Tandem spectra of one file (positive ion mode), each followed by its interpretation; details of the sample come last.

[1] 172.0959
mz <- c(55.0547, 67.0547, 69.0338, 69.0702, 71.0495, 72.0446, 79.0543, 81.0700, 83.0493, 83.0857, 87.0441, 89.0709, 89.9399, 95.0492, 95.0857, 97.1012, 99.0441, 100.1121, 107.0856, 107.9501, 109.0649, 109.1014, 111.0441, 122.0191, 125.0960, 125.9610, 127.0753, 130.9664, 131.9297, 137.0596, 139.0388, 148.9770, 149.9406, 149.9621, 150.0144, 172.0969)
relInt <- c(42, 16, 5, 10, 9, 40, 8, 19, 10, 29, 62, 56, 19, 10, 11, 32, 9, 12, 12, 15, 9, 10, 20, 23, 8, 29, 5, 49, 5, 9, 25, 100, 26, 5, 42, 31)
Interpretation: Ion C8H14NO3+, likely [M+H]+ of C8H13NO3; structure open. Eluted at 0.6 min.

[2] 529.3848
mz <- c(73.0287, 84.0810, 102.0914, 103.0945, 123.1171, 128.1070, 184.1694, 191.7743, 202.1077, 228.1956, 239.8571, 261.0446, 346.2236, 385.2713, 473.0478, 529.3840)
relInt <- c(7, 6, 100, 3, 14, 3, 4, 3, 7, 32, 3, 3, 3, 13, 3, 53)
ion <- c("C3H5O2+", "C5H10N+", "C5H12NO+", NA, "C9H15+", NA, NA, NA, "C9H16NO4+", "C13H26NO2+", NA, NA, NA, NA, NA, "C28H53N2O7+ precursor")
Interpretation: Ion C28H53N2O7+, likely [M+H]+ of C28H52N2O7; structure open. This scan alone may not settle the call. Eluted at 1.5 min.

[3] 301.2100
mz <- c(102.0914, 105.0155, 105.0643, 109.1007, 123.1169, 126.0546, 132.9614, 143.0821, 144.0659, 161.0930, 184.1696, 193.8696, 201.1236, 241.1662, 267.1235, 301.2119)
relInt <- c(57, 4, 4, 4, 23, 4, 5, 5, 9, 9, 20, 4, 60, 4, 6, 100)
ion <- c("C5H12NO+", NA, "C3H9N2O2+", "C8H13+", "C9H15+", "C6H8NO2+", NA, "C6H11N2O2+", "C6H10NO3+", "C6H13N2O3+", "C11H22NO+", NA, "C9H17N2O3+", NA, NA, "C15H29N2O4+ precursor")
Interpretation: Ion formula probably C15H29N2O4+. Another ion of the same compound would help confirm this. Eluted at 0.4 min.

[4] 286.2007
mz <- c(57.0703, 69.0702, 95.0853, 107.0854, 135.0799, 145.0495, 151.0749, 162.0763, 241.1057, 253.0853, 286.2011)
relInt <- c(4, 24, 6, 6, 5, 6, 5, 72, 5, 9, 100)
ion <- c("C4H9+", "C5H9+", "C7H11+", "C8H11+", "C9H11O+", "C6H9O4+", "C9H11O2+", "C6H12NO4+", NA, NA, "C15H28NO4+ precursor")
Interpretation: Ion formula probably C15H28NO4+. Eluted at 1.4 min.

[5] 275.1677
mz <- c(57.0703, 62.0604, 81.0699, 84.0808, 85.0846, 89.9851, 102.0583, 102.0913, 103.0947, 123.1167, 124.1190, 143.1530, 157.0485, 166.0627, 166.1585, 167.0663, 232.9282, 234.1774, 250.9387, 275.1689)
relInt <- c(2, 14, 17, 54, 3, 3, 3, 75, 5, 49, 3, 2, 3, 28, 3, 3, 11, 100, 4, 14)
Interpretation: By mass alone: 62.0604 C2H8NO+. Eluted at 1.6 min.

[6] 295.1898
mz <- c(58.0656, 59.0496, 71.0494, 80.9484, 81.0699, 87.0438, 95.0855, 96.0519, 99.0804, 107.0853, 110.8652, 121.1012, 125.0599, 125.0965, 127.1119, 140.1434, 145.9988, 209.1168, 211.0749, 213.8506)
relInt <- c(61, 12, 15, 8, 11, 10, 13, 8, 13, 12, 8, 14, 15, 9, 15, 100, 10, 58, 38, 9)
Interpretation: By mass alone: 140.1434 C9H18N+, 87.0438 C4H7O2+, 59.0496 C3H7O+, 58.0656 C3H8N+. Eluted at 1.0 min.

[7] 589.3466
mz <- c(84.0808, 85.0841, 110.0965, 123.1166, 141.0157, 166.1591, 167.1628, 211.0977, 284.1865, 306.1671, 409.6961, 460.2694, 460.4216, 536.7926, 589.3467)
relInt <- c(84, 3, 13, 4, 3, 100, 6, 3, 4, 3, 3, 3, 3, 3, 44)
ion <- c("C5H10N+", NA, "C7H12N+", "C9H15+", NA, "C11H20N+", NA, NA, NA, NA, NA, NA, NA, NA, "C30H50N2NaO8+ precursor")
Interpretation: Ion C30H50N2NaO8+, likely [M+Na]+ of C30H50N2O8; structure open. Another ion of the same compound would help confirm this. Eluted at 1.9 min.

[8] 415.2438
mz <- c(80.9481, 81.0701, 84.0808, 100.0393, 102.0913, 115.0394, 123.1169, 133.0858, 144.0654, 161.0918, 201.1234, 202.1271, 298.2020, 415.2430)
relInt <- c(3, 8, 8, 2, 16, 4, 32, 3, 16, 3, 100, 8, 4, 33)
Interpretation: By mass alone: 84.0808 C5H10N+. Formula candidates: C20H35N2O7+ 0.19. Eluted at 1.7 min.

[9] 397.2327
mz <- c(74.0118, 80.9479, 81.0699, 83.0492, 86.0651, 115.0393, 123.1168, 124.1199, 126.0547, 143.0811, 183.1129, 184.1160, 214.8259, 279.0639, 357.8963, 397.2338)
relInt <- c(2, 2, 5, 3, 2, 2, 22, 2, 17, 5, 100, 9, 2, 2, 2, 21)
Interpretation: Formula candidates: C20H33N2O6+ 0.09. Eluted at 1.9 min.

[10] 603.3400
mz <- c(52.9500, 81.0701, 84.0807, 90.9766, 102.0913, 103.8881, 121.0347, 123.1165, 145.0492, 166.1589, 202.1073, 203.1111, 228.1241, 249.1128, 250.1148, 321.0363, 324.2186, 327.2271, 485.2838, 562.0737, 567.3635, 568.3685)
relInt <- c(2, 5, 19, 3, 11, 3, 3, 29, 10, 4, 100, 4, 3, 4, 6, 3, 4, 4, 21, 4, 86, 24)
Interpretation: Neutral losses: HCl to 567.3635. By mass alone: 84.0807 C5H10N+. Possible markers: 84.0807 (lysine or pipecolate immonium). Eluted at 1.9 min.

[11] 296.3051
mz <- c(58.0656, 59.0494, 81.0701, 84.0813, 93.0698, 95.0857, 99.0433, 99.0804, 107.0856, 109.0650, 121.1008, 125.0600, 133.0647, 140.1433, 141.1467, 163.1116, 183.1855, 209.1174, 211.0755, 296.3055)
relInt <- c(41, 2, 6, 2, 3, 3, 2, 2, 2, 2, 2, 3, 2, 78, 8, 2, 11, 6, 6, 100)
ion <- c("C3H8N+", NA, "C6H9+", NA, "C7H9+", NA, NA, NA, NA, NA, NA, NA, NA, "C9H18N+", NA, NA, "C11H23N2+", NA, NA, "C18H38N3+ precursor")
Interpretation: Ion formula probably C18H38N3+. Eluted at 0.8 min.

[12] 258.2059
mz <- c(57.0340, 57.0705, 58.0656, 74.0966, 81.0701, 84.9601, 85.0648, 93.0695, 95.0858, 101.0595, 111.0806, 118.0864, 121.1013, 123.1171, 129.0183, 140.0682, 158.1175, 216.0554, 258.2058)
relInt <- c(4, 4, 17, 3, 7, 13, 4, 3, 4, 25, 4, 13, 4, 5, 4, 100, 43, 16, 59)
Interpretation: Ion C14H28NO3+, likely [M+H]+ of C14H27NO3; structure open. Eluted at 1.0 min.

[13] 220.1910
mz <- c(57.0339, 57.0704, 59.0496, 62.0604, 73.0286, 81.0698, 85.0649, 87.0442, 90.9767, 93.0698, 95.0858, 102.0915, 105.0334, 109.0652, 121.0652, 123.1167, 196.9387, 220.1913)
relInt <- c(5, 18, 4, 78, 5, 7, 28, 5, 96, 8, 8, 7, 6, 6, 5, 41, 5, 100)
ion <- c("C3H5O+", "C4H9+", "C3H7O+", "C2H8NO+", "C3H5O2+", "C6H9+", "C5H9O+", "C4H7O2+", NA, "C7H9+", "C7H11+", "C5H12NO+", NA, "C7H9O+", NA, "C9H15+", NA, "C11H26NO3+ precursor")
Interpretation: The ion is C11H26NO3+. Another ion of the same compound would help confirm this. Eluted at 0.6 min.

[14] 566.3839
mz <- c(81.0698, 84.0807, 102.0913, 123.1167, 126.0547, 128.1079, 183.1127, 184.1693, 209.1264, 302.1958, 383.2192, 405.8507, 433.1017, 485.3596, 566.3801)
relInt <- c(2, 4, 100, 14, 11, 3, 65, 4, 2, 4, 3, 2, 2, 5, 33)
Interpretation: Formula candidates: C28H57NO8P+ 0.17. Eluted at 1.7 min.

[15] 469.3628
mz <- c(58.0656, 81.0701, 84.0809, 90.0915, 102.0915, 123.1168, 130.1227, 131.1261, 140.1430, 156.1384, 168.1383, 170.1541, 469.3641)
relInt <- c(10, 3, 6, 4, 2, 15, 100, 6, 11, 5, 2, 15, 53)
ion <- c("C3H8N+", NA, "C5H10N+", "C4H12NO+", NA, "C9H15+", "C7H16NO+", NA, "C9H18N+", "C9H18NO+", NA, "C10H20NO+", "C26H49N2O5+ precursor")
Interpretation: Ion formula probably C26H49N2O5+. Eluted at 1.8 min.

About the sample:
Instrument: Q Exactive
Sample: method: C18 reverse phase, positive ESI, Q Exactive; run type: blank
